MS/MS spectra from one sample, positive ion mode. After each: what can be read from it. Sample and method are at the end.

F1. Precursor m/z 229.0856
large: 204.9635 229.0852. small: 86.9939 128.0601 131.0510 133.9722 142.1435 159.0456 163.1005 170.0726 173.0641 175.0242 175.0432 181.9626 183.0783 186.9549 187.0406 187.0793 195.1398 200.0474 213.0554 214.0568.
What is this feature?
Ion formula probably C14H13O3+. tR 9.1 min.

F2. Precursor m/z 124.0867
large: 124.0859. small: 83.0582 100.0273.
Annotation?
Ion formula probably C6H10N3+. A better scan would help confirm this. tR 9.2 min.

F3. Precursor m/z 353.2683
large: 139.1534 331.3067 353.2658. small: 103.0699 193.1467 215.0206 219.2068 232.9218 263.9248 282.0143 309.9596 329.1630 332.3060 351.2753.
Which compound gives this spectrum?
Ion formula probably C19H38NaO4+. Another ion of the same compound would help confirm this. tR 9.3 min.

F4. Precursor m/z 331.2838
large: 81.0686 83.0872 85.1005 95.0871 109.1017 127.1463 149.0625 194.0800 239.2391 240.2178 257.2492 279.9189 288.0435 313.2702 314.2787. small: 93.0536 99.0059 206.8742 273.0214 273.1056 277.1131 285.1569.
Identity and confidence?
The ion is C19H39O4+. A better scan would help confirm this. tR 9.3 min.

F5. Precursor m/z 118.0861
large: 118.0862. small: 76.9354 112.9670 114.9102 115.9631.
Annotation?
The ion is C5H12NO2+. tR 9.3 min.

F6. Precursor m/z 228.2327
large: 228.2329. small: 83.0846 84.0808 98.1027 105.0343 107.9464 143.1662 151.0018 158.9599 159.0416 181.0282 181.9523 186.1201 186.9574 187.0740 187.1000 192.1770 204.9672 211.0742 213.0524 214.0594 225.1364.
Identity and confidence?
Ion formula probably C14H30NO+. A better scan would help confirm this. tR 9.4 min.

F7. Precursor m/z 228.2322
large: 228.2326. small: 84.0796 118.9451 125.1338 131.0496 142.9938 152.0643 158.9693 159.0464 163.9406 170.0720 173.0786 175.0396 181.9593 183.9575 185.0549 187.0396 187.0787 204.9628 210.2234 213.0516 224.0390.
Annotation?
Ion formula probably C14H30NO+. tR 9.4 min.

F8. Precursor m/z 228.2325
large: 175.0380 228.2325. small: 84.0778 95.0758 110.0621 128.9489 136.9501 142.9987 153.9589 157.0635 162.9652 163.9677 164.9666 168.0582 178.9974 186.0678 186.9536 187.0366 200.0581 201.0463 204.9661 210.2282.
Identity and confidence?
Ion formula probably C14H30NO+. A better scan would help confirm this. tR 9.4 min.

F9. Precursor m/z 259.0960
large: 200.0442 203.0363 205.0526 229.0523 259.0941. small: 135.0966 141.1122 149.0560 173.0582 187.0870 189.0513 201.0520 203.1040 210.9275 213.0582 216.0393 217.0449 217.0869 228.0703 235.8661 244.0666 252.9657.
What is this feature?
Ion formula probably C15H15O4+. tR 9.4 min.

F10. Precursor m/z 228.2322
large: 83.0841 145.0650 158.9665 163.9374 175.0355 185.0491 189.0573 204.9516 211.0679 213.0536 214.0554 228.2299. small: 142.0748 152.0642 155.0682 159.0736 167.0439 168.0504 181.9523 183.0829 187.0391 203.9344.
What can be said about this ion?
Ion formula probably C14H30NO+. A better scan would help confirm this. Some main peaks are unassigned, so the spectrum may be mixed. tR 9.4 min.

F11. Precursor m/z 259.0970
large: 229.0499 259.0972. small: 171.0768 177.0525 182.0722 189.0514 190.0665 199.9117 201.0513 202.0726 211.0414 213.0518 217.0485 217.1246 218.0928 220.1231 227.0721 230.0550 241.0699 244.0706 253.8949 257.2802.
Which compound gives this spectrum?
C15H15O4+; most likely C15H14O4 as [M+H]+. No structure assigned. tR 9.5 min.

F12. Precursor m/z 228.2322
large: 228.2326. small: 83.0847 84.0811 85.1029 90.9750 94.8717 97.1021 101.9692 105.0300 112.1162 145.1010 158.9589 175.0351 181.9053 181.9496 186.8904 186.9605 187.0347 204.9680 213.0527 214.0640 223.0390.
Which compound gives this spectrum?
Ion formula probably C14H30NO+. tR 9.5 min.

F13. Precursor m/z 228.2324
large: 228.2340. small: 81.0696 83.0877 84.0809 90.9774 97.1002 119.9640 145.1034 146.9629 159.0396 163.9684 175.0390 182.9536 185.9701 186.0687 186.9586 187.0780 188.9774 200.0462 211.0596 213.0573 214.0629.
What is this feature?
Ion formula probably C14H30NO+. A better scan would help confirm this. tR 9.5 min.

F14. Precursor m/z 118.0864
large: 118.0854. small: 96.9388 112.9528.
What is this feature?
The ion is C5H12NO2+. A better scan would help confirm this. tR 9.6 min.

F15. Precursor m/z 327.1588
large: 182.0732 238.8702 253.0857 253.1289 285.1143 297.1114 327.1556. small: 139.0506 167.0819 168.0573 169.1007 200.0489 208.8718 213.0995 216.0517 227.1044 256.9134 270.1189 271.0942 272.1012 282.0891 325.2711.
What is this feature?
C20H23O4+; most likely C20H22O4 as [M+H]+. No structure assigned. tR 9.6 min.

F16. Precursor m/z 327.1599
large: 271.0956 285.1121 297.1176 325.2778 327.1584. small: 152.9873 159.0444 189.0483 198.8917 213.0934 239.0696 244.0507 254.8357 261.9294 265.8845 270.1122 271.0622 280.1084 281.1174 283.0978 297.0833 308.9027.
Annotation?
Ion formula probably C20H23O4+. tR 9.6 min.

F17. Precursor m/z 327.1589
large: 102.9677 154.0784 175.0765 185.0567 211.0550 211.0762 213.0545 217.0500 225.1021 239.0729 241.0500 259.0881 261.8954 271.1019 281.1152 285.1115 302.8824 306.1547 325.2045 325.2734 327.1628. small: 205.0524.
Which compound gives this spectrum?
Neutral losses: C3H6 to 285.1115, C2H6O to 281.1152. No formula scored well. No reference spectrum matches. tR 9.6 min.

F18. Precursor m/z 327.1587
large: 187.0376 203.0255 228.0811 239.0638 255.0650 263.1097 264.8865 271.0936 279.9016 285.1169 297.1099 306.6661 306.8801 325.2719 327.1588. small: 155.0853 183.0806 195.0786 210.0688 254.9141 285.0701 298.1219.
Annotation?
The ion is C20H23O4+. Some main peaks are unassigned, so the spectrum may be mixed. tR 9.7 min.

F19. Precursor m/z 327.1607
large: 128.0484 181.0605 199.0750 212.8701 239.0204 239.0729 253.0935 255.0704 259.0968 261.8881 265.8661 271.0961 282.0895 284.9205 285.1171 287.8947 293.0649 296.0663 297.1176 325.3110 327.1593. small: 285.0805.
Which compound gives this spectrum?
Ion formula probably C20H23O4+. Some main peaks are unassigned, so the spectrum may be mixed. tR 9.7 min.

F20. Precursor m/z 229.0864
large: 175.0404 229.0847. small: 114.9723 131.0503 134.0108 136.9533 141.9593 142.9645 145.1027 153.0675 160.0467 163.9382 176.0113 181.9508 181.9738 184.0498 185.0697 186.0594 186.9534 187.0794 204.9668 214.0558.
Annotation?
Ion formula probably C14H13O3+. tR 9.7 min.

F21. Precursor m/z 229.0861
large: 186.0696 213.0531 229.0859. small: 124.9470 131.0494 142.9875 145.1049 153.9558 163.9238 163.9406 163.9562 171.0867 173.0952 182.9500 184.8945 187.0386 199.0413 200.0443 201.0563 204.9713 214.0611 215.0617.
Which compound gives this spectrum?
C14H13O3+; most likely C14H12O3 as [M+H]+. No structure assigned. tR 9.7 min.

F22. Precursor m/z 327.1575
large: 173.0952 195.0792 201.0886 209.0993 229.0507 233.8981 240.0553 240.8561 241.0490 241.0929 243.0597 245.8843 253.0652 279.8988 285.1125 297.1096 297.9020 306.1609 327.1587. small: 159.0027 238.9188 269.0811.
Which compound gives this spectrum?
Ion formula probably C20H23O4+. A better scan would help confirm this. tR 9.7 min.

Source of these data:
Source: Citrus sinensis
Acquired on: maXis 4G
Preparation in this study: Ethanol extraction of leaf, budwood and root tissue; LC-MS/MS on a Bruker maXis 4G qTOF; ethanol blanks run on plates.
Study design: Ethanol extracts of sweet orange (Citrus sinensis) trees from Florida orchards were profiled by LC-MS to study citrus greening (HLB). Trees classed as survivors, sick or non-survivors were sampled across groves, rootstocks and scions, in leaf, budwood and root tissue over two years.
Health: Survivor
Extract: ethanol
Strain: Hamlin scion
Genotype: rootstock Swingle
Material: Leaf
Disease rating: 1
Setting: orchard grove
Data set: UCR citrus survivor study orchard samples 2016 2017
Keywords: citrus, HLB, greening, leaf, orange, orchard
